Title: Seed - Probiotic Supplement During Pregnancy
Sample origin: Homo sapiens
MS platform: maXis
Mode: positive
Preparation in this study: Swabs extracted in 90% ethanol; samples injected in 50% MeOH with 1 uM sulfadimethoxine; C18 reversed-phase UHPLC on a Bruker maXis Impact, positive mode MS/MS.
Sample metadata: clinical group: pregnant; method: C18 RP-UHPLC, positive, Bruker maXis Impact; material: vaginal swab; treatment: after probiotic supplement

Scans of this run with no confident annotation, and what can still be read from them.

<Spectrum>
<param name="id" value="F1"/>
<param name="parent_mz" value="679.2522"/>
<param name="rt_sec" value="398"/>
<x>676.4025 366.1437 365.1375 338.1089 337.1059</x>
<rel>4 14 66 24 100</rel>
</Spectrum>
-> Formula candidates: C40H39O10+ (94% of fragment height).

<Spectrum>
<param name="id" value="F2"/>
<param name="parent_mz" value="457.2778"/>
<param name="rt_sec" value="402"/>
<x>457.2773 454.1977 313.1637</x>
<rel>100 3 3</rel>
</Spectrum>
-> Ion formula C22H42NaO8+; adduct and structure open. This scan alone may not settle the call.

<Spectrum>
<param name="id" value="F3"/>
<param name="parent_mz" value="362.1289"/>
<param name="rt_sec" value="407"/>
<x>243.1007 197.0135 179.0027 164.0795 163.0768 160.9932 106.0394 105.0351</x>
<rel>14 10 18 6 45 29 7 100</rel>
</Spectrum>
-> No confident match or formula.

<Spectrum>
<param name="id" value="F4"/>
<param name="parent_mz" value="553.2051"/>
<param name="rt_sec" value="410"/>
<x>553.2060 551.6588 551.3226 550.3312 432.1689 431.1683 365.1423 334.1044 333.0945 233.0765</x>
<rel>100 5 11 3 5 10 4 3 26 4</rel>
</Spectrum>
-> Ion formula probably C28H34NaO10+. This scan alone may not settle the call.
Assigned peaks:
  553.2060 precursor
  233.0765 C11H14NaO4+
Chance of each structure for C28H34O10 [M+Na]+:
  bis[2-(2-benzoyloxyethoxy)ethyl] hexanedioate, O=C(CCCCC(=O)OCCOCCOC(=O)c1ccccc1)OCCOCCOC(=O)c1ccccc1 0.34
  none of these 0.66

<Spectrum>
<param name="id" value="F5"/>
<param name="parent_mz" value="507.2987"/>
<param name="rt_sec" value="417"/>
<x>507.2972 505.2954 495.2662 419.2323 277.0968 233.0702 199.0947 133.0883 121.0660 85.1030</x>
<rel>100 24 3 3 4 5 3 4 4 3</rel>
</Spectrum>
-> Small ions: 85.1030 C6H13+.

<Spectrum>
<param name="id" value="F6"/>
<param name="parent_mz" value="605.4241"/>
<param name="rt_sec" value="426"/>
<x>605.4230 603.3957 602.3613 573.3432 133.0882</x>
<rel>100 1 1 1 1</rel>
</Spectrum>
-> Ion formula probably C32H61O10+. Another ion of the same compound would help confirm this.

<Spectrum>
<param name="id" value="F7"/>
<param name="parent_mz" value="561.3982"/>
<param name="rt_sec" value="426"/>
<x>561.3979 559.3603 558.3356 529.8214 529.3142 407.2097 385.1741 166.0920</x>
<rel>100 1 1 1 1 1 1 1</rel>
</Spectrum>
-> Ion formula probably C28H58NaO9+. This scan alone may not settle the call.

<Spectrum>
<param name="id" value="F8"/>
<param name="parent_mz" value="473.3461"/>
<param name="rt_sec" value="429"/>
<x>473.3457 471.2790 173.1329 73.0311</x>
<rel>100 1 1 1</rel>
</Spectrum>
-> Ion formula probably C24H50NaO7+. This scan alone may not settle the call.
